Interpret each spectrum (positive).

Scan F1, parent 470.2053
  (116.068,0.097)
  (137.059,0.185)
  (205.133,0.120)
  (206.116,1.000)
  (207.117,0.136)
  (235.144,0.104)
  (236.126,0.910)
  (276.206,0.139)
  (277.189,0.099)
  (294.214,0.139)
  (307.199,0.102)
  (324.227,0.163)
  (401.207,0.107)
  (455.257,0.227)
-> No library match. Formula: undetermined. Small ions: 116.068 C5H10NO2+. RT = 189 s

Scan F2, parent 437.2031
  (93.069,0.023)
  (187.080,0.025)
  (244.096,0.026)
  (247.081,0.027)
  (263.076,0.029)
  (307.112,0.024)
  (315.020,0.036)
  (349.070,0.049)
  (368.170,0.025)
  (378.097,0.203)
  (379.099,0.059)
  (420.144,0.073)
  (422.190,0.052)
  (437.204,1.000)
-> Ion formula C23H30N2NaO5+; adduct and structure open. This ion alone may not settle the call. RT = 224 s

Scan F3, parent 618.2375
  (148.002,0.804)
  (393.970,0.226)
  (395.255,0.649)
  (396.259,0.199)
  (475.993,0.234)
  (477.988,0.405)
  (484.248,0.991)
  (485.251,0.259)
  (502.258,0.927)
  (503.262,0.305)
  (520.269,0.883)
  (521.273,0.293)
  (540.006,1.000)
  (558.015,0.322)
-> Likely formula C26H45NO10S2 ([M+Na]+, ion C26H45NNaO10S2+). (p = 0.97). RT = 236 s.
Possible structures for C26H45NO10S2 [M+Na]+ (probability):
  3-Sulfocholyltaurine, CC(CCC(=O)NCCS(=O)(=O)O)C1CCC2C3C(O)CC4CC(OS(=O)(=O)O)CCC4(C)C3CC(O)C12C: 8%
  CC(CCC(=O)NCCS(=O)(=O)O)C1CCC2C3C(OS(=O)(=O)O)CC4CC(O)CCC4(C)C3CC(O)C12C: 3%
  not listed: 89%
Peak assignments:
  520.269 C26H43NNaO6S+ (loss of H2O4S)

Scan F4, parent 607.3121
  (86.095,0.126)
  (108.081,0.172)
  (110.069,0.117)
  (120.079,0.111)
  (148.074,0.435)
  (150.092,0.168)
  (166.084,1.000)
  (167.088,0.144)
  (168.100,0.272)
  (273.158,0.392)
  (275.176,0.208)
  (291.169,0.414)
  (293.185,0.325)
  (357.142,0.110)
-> Ion formula probably C33H43N4O7+. (p = 0.88). RT = 285 s.
Peak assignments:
  86.095 C5H12N+
  108.081 C7H10N+
  110.069 C5H8N3+
  120.079 C8H10N+
  148.074 C9H10NO+
  166.084 C9H12NO2+
  168.100 C9H14NO2+
  273.158 C16H21N2O2+
  275.176 C21H23+

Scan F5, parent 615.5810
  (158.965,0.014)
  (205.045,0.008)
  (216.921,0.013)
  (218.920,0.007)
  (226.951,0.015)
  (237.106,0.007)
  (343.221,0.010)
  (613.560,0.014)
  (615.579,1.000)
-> Likely inorganic or metal-containing ion. This scan alone may not settle the call. (p = 0.78). RT = 700 s

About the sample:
Organism: Mus musculus
Instrument: maXis
Run details: health: healthy; material: feces; time: day 15; extract: 50% methanol; sex: male; treatment: Salmonella infection; method: C18 reverse phase, positive ESI, Bruker maXis Impact
Data set: SEED - Mouse Fecal Samples
Accession: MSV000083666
